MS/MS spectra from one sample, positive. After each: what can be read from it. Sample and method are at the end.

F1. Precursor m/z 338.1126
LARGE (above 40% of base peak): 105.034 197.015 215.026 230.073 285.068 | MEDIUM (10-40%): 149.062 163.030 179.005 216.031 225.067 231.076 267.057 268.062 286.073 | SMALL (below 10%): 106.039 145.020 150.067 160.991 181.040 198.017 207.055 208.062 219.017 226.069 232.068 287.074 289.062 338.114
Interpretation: Ion formula probably C18H18NaO5+. The selected precursor is its M+1 isotope peak. Observed at 229 s.

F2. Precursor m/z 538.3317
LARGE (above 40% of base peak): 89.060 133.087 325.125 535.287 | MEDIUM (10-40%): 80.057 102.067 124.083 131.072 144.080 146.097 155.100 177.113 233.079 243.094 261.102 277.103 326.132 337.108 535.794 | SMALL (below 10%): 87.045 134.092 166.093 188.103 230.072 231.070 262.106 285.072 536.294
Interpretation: Fragments with one fitting formula: 89.060 C4H9O2+, 87.045 C4H7O2+. Commonly read as 89.060 (polyethylene glycol unit), though other structures fit. Observed at 240 s.

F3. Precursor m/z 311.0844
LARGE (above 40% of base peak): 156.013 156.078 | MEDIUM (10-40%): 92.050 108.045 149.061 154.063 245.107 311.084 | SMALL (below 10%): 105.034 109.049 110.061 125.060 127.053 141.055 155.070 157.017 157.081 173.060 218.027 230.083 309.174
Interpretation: Tentatively Sulfadimethoxine, COc1cc(NS(=O)(=O)c2ccc(N)cc2)nc(OC)n1 (C12H14N4O4S, [M+H]+). This scan alone may not settle the call. Estimated probability 0.62. Observed at 231 s.
Ranked candidates for C12H14N4O4S [M+H]+: Sulfadimethoxine, COc1cc(NS(=O)(=O)c2ccc(N)cc2)nc(OC)n1, p=0.62 | sulphamoprine, COc1cc(OC)nc(NS(=O)(=O)c2ccc(N)cc2)n1, p=0.07 | Sulfadoxine, COc1ncnc(NS(=O)(=O)c2ccc(N)cc2)c1OC, p=0.04 | something else, p=0.27
Peaks: 311.084 precursor | 245.107 C12H13N4O2+ (loss of H2O2S) | 218.027 C11H8NO2S+ (loss of CH7N3O2) | 156.078 C6H10N3O2+ | 156.013 C6H6NO2S+ | 155.070 C8H11O3+ | 149.061 C9H9O2+ | 127.053 C10H7+ | 108.045 C6H6NO+ | 105.034 C7H5O+ | 92.050 C6H6N+

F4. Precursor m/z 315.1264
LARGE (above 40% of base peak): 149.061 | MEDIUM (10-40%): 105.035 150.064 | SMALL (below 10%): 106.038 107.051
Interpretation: [M+H]+ of C18H18O5; probably Diethylene glycol dibenzoate, O=C(OCCOCCOC(=O)c1ccccc1)c1ccccc1 or a near isomer. Estimated probability 0.89. Observed at 240 s.
Ranked candidates for C18H18O5 [M+H]+: Diethylene glycol dibenzoate, O=C(OCCOCCOC(=O)c1ccccc1)c1ccccc1, p=0.48 | something else, p=0.52
Peaks: 149.061 C9H9O2+ | 107.051 C7H7O+ | 105.035 C7H5O+

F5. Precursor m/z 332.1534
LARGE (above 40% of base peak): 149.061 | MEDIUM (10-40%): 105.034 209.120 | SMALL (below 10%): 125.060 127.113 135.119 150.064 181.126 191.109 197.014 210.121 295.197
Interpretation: [M+NH4]+ of C18H18O5, probably Diethylene glycol dibenzoate, O=C(OCCOCCOC(=O)c1ccccc1)c1ccccc1. This scan alone may not settle the call. Estimated probability 0.83. Observed at 260 s.
Ranked candidates for C18H18O5 [M+NH4]+: Diethylene glycol dibenzoate, O=C(OCCOCCOC(=O)c1ccccc1)c1ccccc1, p=0.83 | something else, p=0.17
Peaks: 149.061 C9H9O2+ (piece *CCOC(=O)c1ccccc1) | 125.060 C7H9O2+ | 105.034 C7H5O+ benzoyl

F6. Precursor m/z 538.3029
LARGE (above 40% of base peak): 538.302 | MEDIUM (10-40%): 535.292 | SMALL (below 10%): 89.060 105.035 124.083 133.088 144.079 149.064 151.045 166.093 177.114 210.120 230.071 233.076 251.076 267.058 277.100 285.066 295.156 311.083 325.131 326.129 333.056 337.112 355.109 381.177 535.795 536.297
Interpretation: Ion formula probably C26H45NNaO9+. Another ion of the same compound would help confirm this. Observed at 238 s.

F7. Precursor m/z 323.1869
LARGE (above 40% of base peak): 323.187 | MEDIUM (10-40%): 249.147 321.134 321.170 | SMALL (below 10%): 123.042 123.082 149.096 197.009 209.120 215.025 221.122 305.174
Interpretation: Ion formula probably C16H28NaO5+. This scan alone may not settle the call. Observed at 248 s.

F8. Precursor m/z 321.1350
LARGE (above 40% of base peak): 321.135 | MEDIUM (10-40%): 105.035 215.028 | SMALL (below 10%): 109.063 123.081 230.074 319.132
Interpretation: Ion formula probably C17H21O6+. This scan alone may not settle the call. Estimated probability 0.73. Observed at 245 s.
Peaks: 123.081 C8H11O+ | 105.035 C7H5O+

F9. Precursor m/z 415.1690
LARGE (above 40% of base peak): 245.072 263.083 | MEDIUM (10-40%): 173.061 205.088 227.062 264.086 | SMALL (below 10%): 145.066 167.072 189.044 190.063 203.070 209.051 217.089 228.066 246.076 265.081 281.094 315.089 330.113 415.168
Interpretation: Reads as metal adduct ion. Estimated probability 0.81. Observed at 212 s.

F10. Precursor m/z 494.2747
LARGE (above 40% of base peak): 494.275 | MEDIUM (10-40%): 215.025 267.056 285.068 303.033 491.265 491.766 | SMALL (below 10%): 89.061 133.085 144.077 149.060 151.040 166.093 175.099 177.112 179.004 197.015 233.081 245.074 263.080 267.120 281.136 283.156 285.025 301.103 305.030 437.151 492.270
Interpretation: Ion formula probably C24H41NNaO8+. Another ion of the same compound would help confirm this. Observed at 234 s.

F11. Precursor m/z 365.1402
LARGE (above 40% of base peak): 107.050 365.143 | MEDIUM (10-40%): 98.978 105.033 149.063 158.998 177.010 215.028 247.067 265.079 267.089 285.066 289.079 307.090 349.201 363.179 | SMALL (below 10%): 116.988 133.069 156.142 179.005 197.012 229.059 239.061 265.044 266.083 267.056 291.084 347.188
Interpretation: Unassigned. Observed at 221 s.

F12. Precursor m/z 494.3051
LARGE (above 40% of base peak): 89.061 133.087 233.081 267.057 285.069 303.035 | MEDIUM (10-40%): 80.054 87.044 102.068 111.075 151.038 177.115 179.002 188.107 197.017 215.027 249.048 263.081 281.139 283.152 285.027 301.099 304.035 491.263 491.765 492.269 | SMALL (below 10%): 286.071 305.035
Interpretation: Fragments with one fitting formula: 89.061 C4H9O2+, 87.044 C4H7O2+. Commonly read as 89.061 (polyethylene glycol unit), though other structures fit. Observed at 235 s.

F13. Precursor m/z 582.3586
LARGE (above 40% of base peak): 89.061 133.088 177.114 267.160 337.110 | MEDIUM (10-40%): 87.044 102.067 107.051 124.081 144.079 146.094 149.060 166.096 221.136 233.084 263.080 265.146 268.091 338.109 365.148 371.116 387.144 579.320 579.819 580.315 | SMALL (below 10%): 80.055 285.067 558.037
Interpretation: Ion formula probably C38H48NO4+. Another ion of the same compound would help confirm this. Estimated probability 0.65. Observed at 245 s.
Peaks: 267.160 C15H23O4+ | 149.060 C9H9O2+ | 107.051 C7H7O+ | 87.044 C4H7O2+

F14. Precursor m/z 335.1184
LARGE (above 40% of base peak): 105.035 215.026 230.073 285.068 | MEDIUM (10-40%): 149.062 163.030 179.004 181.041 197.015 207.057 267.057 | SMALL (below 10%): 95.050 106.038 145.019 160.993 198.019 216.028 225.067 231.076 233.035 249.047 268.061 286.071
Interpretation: Neutral losses: C5H8 to 267.057. Tentative formulas, best first: C15H19N4O3S+ (score 0.42, explains 97%). Observed at 223 s.

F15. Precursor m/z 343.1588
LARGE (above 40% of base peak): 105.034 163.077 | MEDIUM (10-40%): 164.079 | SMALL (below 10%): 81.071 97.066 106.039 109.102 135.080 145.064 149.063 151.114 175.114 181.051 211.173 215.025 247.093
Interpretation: Tentatively Di(propylene glycol) dibenzoate, CC(COCC(C)OC(=O)c1ccccc1)OC(=O)c1ccccc1 (C20H22O5, [M+H]+). Class: Benzene and substituted derivatives. Estimated probability 0.59. Observed at 255 s.
Ranked candidates for C20H22O5 [M+H]+: Di(propylene glycol) dibenzoate, CC(COCC(C)OC(=O)c1ccccc1)OC(=O)c1ccccc1, p=0.59 | 2-(2-benzoyloxypropoxy)propyl benzoate, CC(COC(=O)c1ccccc1)OCC(C)OC(=O)c1ccccc1, p=0.11 | 3-(3-benzoyloxypropoxy)propyl benzoate, O=C(OCCCOCCCOC(=O)c1ccccc1)c1ccccc1, p=0.10 | 2-(1-benzoyloxypropan-2-yloxy)propyl benzoate, CC(COC(=O)c1ccccc1)OC(C)COC(=O)c1ccccc1, p=0.09 | something else, p=0.11
Peaks: 181.051 C9H9O4+ | 163.077 C10H11O2+ | 145.064 C10H9O+ | 135.080 C9H11O+ | 109.102 C8H13+ | 105.034 C7H5O+

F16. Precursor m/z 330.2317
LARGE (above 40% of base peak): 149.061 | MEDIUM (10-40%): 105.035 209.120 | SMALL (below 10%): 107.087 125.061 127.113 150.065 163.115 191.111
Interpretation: C17H32NO5+; most likely C17H28O5 as [M+NH4]+. No structure assigned. This scan alone may not settle the call. Estimated probability 0.71. Observed at 261 s.
Peaks: 149.061 C9H9O2+ | 125.061 C7H9O2+ | 105.035 C7H5O+

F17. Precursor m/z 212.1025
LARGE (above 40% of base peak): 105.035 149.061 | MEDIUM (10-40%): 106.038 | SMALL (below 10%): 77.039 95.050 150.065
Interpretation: Tentatively 2-(2-Hydroxyethoxy)ethyl benzoate, O=C(OCCOCCO)c1ccccc1 (C11H14O4, [M+H]+). Class: Benzene and substituted derivatives. The selected precursor is its M+1 isotope peak. Estimated probability 0.65. Observed at 224 s.

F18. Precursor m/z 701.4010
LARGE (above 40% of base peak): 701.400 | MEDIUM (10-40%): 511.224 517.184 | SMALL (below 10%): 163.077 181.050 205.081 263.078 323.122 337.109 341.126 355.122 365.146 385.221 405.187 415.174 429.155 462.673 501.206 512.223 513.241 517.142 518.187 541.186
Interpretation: Ion formula probably C30H62NaO16+. Another ion of the same compound would help confirm this. Observed at 216 s.

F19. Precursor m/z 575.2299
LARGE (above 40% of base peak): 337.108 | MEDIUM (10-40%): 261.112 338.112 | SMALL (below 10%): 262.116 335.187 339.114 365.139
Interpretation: Ion formula probably C31H36NaO9+. Estimated probability 0.60. Observed at 267 s.

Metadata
Organism: Homo sapiens
Acquired on: maXis
Preparation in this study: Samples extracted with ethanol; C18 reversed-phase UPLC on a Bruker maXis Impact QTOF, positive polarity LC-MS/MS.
Material: skin swab
Method: C18 RP-UPLC maXis Impact positive mode
Clinical group: healthy late preterm infant
